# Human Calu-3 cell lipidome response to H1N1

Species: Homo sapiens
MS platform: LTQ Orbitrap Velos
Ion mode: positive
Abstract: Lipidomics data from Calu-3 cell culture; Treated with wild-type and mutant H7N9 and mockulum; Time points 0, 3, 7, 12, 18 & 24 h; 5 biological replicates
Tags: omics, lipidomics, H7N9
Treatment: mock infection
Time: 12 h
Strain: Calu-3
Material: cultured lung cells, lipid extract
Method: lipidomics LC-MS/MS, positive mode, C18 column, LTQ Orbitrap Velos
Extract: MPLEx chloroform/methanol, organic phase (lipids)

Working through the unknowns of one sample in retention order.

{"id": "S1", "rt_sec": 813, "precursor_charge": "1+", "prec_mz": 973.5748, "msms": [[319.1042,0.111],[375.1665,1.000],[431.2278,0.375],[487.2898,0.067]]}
Tentative composition C54H82N2NaO12+. This scan alone may not settle the call. Estimated probability 0.74.

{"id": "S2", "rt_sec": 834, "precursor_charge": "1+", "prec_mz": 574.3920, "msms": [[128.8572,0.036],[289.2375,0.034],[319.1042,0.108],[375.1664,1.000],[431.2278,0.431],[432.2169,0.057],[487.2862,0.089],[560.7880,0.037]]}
Ranked ion formulas (unconfirmed): C30H56NO9+ 0.15.

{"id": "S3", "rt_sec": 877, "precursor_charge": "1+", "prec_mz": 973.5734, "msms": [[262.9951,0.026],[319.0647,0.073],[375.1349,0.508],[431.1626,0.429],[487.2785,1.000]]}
Tentative composition C54H82N2NaO12+. Estimated probability 0.52.
